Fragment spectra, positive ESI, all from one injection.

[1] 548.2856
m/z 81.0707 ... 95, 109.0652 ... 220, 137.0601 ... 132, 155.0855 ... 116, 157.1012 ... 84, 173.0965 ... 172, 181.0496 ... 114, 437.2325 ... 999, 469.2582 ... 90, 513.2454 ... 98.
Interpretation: Best ion formula, uncertain: C29H42NO9+. Estimated probability 0.60. Energy setting: 27.5.
Chance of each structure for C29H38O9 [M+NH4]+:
  Roridin D, CC1=CC2OC3CC4OC(=O)C=CC=CC(C(C)O)OCCC5(C)OC5C(=O)OCC2(CC1)C4(C)C31CO1, p=0.15
  not listed, p=0.85
Peak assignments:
  81.0707: C6H9+
  109.0652: C7H9O+
  137.0601: C8H9O2+
  155.0855: C12H11+
  157.1012: C12H13+
  173.0965: C12H13O+
  181.0496: C9H9O4+
  437.2325: C27H33O5+ loss of C2H9NO4
  469.2582: C28H37O6+ loss of CH5NO3

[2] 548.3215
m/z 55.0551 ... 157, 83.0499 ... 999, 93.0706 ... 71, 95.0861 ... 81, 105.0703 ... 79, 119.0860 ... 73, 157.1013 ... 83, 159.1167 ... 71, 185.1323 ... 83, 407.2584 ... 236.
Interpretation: Best ion formula, uncertain: C30H46NO8+. Estimated probability 0.88. Energy setting: 27.5.
Peak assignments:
  55.0551: C4H7+
  83.0499: C5H7O+
  93.0706: C7H9+
  95.0861: C7H11+
  105.0703: C8H9+
  119.0860: C9H11+
  157.1013: C12H13+
  159.1167: C12H15+
  185.1323: C14H17+
  407.2584: C27H35O3+ loss of C3H11NO5

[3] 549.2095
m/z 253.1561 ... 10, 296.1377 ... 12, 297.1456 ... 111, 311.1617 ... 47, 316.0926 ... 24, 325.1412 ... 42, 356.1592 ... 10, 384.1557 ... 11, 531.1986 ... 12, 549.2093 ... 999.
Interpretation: Mass differences fit H2O to 531.1986. No confident formula. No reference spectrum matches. Energy setting: 27.5.

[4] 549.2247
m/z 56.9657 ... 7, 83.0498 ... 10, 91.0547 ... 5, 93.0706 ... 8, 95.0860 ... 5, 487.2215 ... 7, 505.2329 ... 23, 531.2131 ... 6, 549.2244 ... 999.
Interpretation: Best ion formula, uncertain: C31H29N6O4+. Energy setting: 27.5.

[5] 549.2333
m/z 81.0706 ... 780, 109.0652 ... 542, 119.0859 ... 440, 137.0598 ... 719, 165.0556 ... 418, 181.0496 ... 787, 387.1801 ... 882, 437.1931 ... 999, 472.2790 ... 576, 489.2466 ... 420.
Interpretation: Best ion formula, uncertain: C28H37O11+. Estimated probability 0.84. Energy setting: 27.5.
Peak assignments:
  81.0706: C6H9+
  109.0652: C7H9O+
  119.0859: C9H11+
  137.0598: C8H9O2+
  165.0556: C9H9O3+
  181.0496: C9H9O4+
  387.1801: C22H27O6+ loss of C6H10O5

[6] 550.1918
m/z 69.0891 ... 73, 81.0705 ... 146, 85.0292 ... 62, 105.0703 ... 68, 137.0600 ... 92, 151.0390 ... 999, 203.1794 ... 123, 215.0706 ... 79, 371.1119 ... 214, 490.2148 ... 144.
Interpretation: Best ion formula, uncertain: C26H32NO12+. Estimated probability 0.88. Energy setting: 27.5.
Peak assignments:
  81.0705: C6H9+
  85.0292: C4H5O2+
  105.0703: C8H9+
  137.0600: C8H9O2+
  151.0390: C8H7O3+
  203.1794: C15H23+
  215.0706: C13H11O3+

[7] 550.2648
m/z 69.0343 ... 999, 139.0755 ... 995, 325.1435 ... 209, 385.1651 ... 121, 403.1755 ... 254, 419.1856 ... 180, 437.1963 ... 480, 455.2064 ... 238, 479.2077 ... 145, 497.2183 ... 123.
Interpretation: Likely formula C28H36O10 ([M+NH4]+, ion C28H40NO10+). Estimated probability 0.74. Energy setting: 27.5.
Chance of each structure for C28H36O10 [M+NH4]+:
  Nomilinic acid, CC(=O)OC(CC(=O)O)C1(C)C(C(C)(C)O)CC(=O)C2(C)C1CCC1(C)C(c3ccoc3)OC(=O)C3OC312, p=0.14
  not listed, p=0.86
Peak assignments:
  69.0343: C4H5O+
  139.0755: C8H11O2+
  325.1435: C20H21O4+
  385.1651: C22H25O6+ loss of C6H15NO4
  403.1755: C22H27O7+ loss of C6H13NO3
  419.1856: C26H27O5+ loss of C2H13NO5
  437.1963: C26H29O6+ loss of C2H11NO4
  455.2064: C26H31O7+ loss of C2H9NO3
  479.2077: C28H31O7+ loss of H9NO3
  497.2183: C28H33O8+ loss of 2 H2O + NH3

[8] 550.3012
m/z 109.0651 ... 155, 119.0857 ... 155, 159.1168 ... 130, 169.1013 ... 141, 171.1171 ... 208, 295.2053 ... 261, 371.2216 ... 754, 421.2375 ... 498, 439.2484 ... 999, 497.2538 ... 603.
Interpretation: Best ion formula, uncertain: C29H44NO9+. Estimated probability 0.81. Energy setting: 27.5.
Peak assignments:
  109.0651: C7H9O+
  119.0857: C9H11+
  159.1168: C12H15+
  169.1013: C13H13+
  171.1171: C13H15+
  295.2053: C21H27O+
  371.2216: C23H31O4+ loss of C6H13NO5
  421.2375: C27H33O4+ loss of C2H11NO5
  439.2484: C27H35O5+ loss of C2H9NO4
  497.2538: C29H37O7+ loss of 2 H2O + NH3

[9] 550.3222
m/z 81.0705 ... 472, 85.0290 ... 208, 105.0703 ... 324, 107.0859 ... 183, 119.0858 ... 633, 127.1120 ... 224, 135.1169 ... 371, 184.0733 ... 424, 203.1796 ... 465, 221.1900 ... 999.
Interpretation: Formula candidates: C26H48NO11+, score 0.87. Under C26H48NO11+: fragments: 221.1900 C15H25O+, 203.1796 C15H23+, 135.1169 C10H15+, 127.1120 C8H15O+, 119.0858 C9H11+, 107.0859 C8H11+, 105.0703 C8H9+, 85.0290 C4H5O2+, 81.0705 C6H9+. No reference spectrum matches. Energy setting: 27.5.

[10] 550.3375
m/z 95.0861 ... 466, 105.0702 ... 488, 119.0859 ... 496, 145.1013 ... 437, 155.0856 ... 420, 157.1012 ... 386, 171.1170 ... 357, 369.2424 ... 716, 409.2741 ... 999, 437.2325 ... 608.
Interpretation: Likely formula C30H44O8 ([M+NH4]+, ion C30H48NO8+). Estimated probability 0.88. Energy setting: 27.5.
Peak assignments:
  95.0861: C7H11+
  105.0702: C8H9+
  119.0859: C9H11+
  145.1013: C11H13+
  155.0856: C12H11+
  157.1012: C12H13+
  171.1170: C13H15+
  369.2424: C24H33O3+ loss of C6H15NO5
  409.2741: C27H37O3+ loss of C3H11NO5
  437.2325: C27H33O5+ loss of C3H15NO3

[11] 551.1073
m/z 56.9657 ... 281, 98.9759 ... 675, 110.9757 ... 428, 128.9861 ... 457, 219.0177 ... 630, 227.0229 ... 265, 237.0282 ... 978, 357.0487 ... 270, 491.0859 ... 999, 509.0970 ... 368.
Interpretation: Mass differences fit C2H2O to 509.0970, C2H4O2 to 491.0859. No confident formula. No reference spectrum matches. Energy setting: 27.5.

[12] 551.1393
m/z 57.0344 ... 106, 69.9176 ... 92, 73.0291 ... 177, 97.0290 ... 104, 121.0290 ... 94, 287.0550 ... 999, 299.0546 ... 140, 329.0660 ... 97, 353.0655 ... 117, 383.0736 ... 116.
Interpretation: Tentatively O=c1c(OC2OC(CO)C(O)C2OC2OCC(O)C(O)C2O)c(-c2ccc(O)cc2)oc2cc(O)cc(O)c12 or a related isomer (C25H26O14, [M+H]+). Likely class: Flavonoids. Estimated probability 0.53. Energy setting: 27.5.
Chance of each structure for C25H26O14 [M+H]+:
  O=c1c(OC2OC(CO)C(O)C2OC2OCC(O)C(O)C2O)c(-c2ccc(O)cc2)oc2cc(O)cc(O)c12, p=0.15
  O=c1c(OC2OCC(O)C(O)C2OC2OCC(O)C(O)C2O)c(-c2ccc(O)cc2)oc2cc(O)cc(O)c12, p=0.04
  not listed, p=0.81
Peak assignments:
  57.0344: C3H5O+
  73.0291: C3H5O2+
  97.0290: C5H5O2+
  121.0290: C7H5O2+
  287.0550: C15H11O6+
  299.0546: C16H11O6+
  329.0660: C17H13O7+
  353.0655: C19H13O7+ loss of C6H14O7

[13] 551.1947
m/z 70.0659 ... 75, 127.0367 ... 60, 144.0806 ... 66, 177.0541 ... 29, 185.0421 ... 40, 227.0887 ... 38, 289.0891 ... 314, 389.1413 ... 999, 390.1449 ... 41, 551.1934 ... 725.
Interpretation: Mass differences fit C6H10O5 to 389.1413. By mass alone: 144.0806 C10H10N+. No confident formula. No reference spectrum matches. Energy setting: 27.5.

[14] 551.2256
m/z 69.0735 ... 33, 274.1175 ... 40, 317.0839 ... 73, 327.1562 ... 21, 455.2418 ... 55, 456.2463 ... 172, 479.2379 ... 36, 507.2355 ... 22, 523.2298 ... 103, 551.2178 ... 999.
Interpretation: Mass differences fit CO2 to 507.2355. No confident formula. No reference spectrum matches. Energy setting: 27.5.

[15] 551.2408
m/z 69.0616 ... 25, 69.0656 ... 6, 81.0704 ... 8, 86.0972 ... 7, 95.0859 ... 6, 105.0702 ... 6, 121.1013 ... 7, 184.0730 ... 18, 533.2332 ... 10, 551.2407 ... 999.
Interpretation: By mass alone: 121.1013 C9H13+, 105.0702 C8H9+, 95.0859 C7H11+, 81.0704 C6H9+. No confident formula. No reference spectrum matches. Energy setting: 27.5.

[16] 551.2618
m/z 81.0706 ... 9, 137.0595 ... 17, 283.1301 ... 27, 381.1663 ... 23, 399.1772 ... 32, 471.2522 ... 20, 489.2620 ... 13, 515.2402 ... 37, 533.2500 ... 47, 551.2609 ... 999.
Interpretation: Likely formula C30H40O8 ([M+Na]+, ion C30H40NaO8+). Estimated probability 0.98. Energy setting: 27.5.
Peak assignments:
  81.0706: C6H9+
  137.0595: C8H9O2+
  283.1301: C16H20NaO3+
  399.1772: C21H28NaO6+ loss of C9H12O2
  471.2522: C29H36NaO4+ loss of CH4O4
  489.2620: C29H38NaO5+ loss of CH2O3
  551.2609: C30H40NaO8+ (precursor)

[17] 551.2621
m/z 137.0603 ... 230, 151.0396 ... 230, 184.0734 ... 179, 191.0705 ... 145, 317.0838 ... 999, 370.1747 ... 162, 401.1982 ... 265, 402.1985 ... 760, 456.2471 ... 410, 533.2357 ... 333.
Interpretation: By mass alone: 137.0603 C8H9O2+. No confident formula. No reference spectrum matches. Energy setting: 27.5.

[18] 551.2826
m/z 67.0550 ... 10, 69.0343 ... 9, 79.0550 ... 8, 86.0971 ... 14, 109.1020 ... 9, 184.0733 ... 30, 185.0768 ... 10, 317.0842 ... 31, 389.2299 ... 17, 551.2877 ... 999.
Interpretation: Mass differences fit C6H10O5 to 389.2299. By mass alone: 86.0971 C5H12N+. No confident formula. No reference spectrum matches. Energy setting: 27.5.

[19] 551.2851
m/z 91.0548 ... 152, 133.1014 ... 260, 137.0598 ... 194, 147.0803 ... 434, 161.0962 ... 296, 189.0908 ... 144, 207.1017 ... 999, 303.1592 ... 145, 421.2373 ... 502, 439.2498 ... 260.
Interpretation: Likely formula C29H42O10 ([M+H]+, ion C29H43O10+). Estimated probability 0.84. Energy setting: 27.5.
Peak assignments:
  91.0548: C7H7+
  133.1014: C10H13+
  137.0598: C8H9O2+
  147.0803: C10H11O+
  161.0962: C11H13O+
  189.0908: C12H13O2+
  207.1017: C12H15O3+
  303.1592: C18H23O4+
  421.2373: C27H33O4+ loss of C2H10O6
  439.2498: C27H35O5+ loss of C2H8O5

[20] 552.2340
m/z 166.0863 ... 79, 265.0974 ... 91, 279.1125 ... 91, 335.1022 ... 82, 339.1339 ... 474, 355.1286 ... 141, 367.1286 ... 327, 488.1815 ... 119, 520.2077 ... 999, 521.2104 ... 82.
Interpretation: Likely formula C29H33N3O8 ([M+H]+, ion C29H34N3O8+). Likely class: Tetrapyrroles and derivatives. Estimated probability 0.75. Energy setting: 27.5.
Peak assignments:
  166.0863: C9H12NO2+
  265.0974: C16H13N2O2+
  279.1125: C17H15N2O2+
  335.1022: C19H15N2O4+
  339.1339: C19H19N2O4+
  355.1286: C19H19N2O5+ loss of C10H15NO3
  367.1286: C20H19N2O5+ loss of C9H15NO3
  488.1815: C27H26N3O6+ loss of C2H8O2
  520.2077: C28H30N3O7+ loss of CH4O

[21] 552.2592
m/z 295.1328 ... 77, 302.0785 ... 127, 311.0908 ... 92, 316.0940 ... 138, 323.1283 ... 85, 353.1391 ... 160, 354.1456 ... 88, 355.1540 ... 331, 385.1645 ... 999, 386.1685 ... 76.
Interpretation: Best ion formula, uncertain: C31H38NO8+. Estimated probability 0.82. Energy setting: 27.5.
Peak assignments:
  295.1328: C19H19O3+
  302.0785: C16H14O6+•
  316.0940: C17H16O6+•
  323.1283: C20H19O4+
  353.1391: C21H21O5+ loss of C10H17NO3
  355.1540: C21H23O5+ loss of C10H15NO3
  385.1645: C22H25O6+ loss of C9H13NO2

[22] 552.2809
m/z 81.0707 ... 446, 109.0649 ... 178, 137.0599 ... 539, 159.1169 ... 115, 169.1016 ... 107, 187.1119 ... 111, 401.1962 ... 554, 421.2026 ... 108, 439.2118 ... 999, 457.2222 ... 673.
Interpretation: Best ion formula, uncertain: C28H42NO10+. Estimated probability 0.84. Energy setting: 27.5.
Peak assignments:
  81.0707: C6H9+
  109.0649: C7H9O+
  137.0599: C8H9O2+
  159.1169: C12H15+
  169.1016: C13H13+
  187.1119: C13H15O+
  401.1962: C23H29O6+ loss of C5H13NO4
  421.2026: C26H29O5+ loss of C2H13NO5
  439.2118: C26H31O6+ loss of C2H11NO4
  457.2222: C26H33O7+ loss of C2H9NO3

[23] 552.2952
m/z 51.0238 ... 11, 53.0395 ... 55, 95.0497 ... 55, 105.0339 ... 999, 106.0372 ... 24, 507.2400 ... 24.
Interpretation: Best ion formula, uncertain: C32H42NO7+. Estimated probability 0.85. Energy setting: 27.5.
Peak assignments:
  53.0395: C4H5+
  95.0497: C6H7O+
  105.0339: C7H5O+

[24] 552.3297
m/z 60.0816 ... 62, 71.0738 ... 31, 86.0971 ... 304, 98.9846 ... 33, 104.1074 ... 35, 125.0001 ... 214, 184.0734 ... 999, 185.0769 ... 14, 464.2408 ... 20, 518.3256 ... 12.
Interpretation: Tentatively the lipid PC 18:1;O (C26H50NO9P, [M+H]+). Estimated probability 0.74. Energy setting: 27.5.
Peak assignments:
  60.0816: C3H10N+
  86.0971: C5H12N+
  125.0001: C2H6O4P+
  184.0734: C5H15NO4P+

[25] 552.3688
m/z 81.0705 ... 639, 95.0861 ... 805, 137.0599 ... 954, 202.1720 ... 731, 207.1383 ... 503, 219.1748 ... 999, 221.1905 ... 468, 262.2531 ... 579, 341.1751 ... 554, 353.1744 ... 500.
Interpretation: Formula candidates: C34H50NO5+, score 0.83. Under C34H50NO5+: fragment formulas: 353.1744 C22H25O4+, 341.1751 C21H25O4+, 262.2531 C18H32N+, 221.1905 C15H25O+, 219.1748 C15H23O+, 207.1383 C13H19O2+, 137.0599 C8H9O2+, 95.0861 C7H11+, 81.0705 C6H9+. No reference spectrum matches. Energy setting: 27.5.

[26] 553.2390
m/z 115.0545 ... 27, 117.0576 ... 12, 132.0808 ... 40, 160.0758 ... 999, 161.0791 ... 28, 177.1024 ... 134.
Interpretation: Formula candidates: C26H37N2O11+, score 0.51. Under C26H37N2O11+: peaks explained: 177.1024 C10H13N2O+, 160.0758 C10H10NO+, 132.0808 C9H10N+. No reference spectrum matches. Energy setting: 27.5.

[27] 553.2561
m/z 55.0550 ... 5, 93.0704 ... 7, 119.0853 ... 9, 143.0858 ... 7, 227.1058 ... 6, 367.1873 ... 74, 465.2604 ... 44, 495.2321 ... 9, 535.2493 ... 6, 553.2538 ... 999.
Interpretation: By mass alone: 143.0858 C11H11+, 119.0853 C9H11+, 93.0704 C7H9+. No confident formula. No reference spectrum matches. Energy setting: 27.5.

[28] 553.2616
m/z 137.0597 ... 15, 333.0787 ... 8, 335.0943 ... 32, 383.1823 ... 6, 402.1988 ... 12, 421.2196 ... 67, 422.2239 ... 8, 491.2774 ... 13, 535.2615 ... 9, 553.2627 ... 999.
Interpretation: Best ion formula, uncertain: C26H42NaO11+. Estimated probability 0.70. Energy setting: 27.5.
Peak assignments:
  137.0597: C8H9O2+
  333.0787: C11H18NaO10+
  421.2196: C21H34NaO7+ loss of C5H8O4
  553.2627: C26H42NaO11+ (precursor)

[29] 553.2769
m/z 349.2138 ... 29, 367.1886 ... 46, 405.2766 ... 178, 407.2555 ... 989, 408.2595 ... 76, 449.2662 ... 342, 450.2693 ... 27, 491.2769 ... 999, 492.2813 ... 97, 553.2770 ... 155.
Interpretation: Likely formula C30H42O8 ([M+Na]+, ion C30H42NaO8+). Estimated probability 0.86. Energy setting: 27.5.
Peak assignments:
  367.1886: C21H28NaO4+ loss of C9H14O4
  405.2766: C26H38NaO2+ loss of C4H4O6
  407.2555: C25H36NaO3+ loss of C5H6O5
  449.2662: C27H38NaO4+ loss of C3H4O4
  491.2769: C29H40NaO5+ loss of CH2O3
  553.2770: C30H42NaO8+ (precursor)

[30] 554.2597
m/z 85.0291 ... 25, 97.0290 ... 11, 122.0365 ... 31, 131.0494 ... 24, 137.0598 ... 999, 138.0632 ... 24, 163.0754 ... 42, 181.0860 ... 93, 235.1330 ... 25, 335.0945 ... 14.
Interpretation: Likely formula C27H36O11 ([M+NH4]+, ion C27H40NO11+). Estimated probability 0.89. Energy setting: 27.5.
Peak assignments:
  137.0598: C8H9O2+
  163.0754: C10H11O2+
  181.0860: C10H13O3+

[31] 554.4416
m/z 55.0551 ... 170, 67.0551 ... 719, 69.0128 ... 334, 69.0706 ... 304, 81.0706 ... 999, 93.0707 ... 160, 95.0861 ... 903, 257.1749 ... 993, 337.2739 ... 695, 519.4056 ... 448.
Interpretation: Best ion formula, uncertain: C32H60NO6+. Energy setting: 27.5.
Peak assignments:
  55.0551: C4H7+
  67.0551: C5H7+
  69.0706: C5H9+
  81.0706: C6H9+
  93.0707: C7H9+
  95.0861: C7H11+
  257.1749: C14H25O4+
  337.2739: C21H37O3+
  519.4056: C32H55O5+ loss of H2O + NH3

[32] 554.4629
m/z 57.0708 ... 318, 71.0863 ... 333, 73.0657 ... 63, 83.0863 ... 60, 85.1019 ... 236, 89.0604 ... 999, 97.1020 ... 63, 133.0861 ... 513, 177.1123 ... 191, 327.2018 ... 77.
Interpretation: Tentatively CCCCCCCCCCCCCCCOCCOCCOCCOCCOCCOCCOCCO or a related isomer (C29H60O8, [M+NH4]+). Likely class: Organooxygen compounds. Estimated probability 0.64. Energy setting: 27.5.
Chance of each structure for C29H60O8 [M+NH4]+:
  CCCCCCCCCCCCCCCOCCOCCOCCOCCOCCOCCOCCO, p=0.64
  not listed, p=0.36
Peak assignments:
  57.0708: C4H9+
  71.0863: C5H11+
  73.0657: C4H9O+
  83.0863: C6H11+
  85.1019: C6H13+
  97.1020: C7H13+
  327.2018: C14H31O8+

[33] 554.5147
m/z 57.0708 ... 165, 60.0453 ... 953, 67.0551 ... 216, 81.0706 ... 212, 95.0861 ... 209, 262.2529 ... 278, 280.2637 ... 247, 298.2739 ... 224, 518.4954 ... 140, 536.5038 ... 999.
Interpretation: Tentatively the lipid Cer 34:1;O3 (C34H67NO4, [M+H]+). Estimated probability 0.65. Energy setting: 27.5.
Peak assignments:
  57.0708: C4H9+
  60.0453: C2H6NO+
  67.0551: C5H7+
  81.0706: C6H9+
  95.0861: C7H11+
  262.2529: C18H32N+
  280.2637: C18H34NO+
  298.2739: C18H36NO2+
  518.4954: C34H64NO2+ loss of 2 H2O
  536.5038: C34H66NO3+ loss of H2O

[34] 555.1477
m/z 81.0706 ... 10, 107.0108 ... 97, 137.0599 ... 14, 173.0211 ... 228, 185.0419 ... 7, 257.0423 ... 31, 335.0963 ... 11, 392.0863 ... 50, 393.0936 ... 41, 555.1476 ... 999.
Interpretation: Best ion formula, uncertain: C26H28NaO12+. Estimated probability 0.52. Energy setting: 27.5.
Peak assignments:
  81.0706: C6H9+
  107.0108: C4H4NaO2+
  137.0599: C8H9O2+
  173.0211: C8H6NaO3+
  257.0423: C12H10NaO5+
  335.0963: C11H20NaO10+
  392.0863: C20H17NaO7+•
  555.1476: C26H28NaO12+ (precursor)

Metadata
Organism listed for the study: Schisandra chinensis
Mass spectrometer: Q Exactive
Data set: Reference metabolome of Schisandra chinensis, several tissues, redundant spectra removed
